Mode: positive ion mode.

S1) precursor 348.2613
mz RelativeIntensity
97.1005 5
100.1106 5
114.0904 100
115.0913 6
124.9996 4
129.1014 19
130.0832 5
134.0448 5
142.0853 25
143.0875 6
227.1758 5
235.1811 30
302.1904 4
Best ion formula, uncertain: C20H34N3O2+. (p = 0.61). Retention time: 7.2 min.
Fragment ions: 97.1005 C7H13+ | 100.1106 C6H14N+ | 114.0904 C6H12NO+ | 142.0853 C7H12NO2+ | 235.1811 C14H23N2O+

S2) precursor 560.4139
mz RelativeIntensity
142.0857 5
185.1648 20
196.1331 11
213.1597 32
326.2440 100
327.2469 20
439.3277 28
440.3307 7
[M+H]+ of C31H53N5O4; a weak lead is CNC(C(=O)NC(C(=O)N(C)C(C(=O)N(C)C(C(=O)NCCc1ccccc1)C(C)C)C(C)C)C(C)C)C(C)C or something close to it. Likely class: Carboxylic acids and derivatives. (p = 0.55). Retention time: 7.2 min.
Possible structures for C31H53N5O4 [M+H]+ (probability): CNC(C(=O)NC(C(=O)N(C)C(C(=O)N(C)C(C(=O)NCCc1ccccc1)C(C)C)C(C)C)C(C)C)C(C)C, p=55% | CC(C)C(N)C(=O)N(C)C(C(=O)N(C)C(C(=O)N(C)C(C(=O)NCCc1ccccc1)C(C)C)C(C)C)C(C)C (in silico), p=4% | not listed, p=41%
Fragment ions: 142.0857 C7H12NO2+ | 185.1648 C10H21N2O+ | 196.1331 C11H18NO2+ | 213.1597 C11H21N2O2+

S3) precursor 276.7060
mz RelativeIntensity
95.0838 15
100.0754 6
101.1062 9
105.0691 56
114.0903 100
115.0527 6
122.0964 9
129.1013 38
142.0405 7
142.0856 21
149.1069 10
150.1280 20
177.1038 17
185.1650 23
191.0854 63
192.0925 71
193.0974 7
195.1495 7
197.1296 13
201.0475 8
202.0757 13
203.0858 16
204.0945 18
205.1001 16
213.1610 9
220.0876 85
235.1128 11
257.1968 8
Unknown. Retention time: 7.4 min.

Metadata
Source: Photorhabdus or Xenorhabdus
Mass spectrometer: impact
Study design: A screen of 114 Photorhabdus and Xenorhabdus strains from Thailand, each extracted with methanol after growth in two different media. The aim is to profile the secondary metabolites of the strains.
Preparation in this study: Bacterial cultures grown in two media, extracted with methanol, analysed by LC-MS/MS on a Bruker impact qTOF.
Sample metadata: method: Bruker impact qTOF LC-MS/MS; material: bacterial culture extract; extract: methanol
Study: PhotoXeno Thai screen
Tags: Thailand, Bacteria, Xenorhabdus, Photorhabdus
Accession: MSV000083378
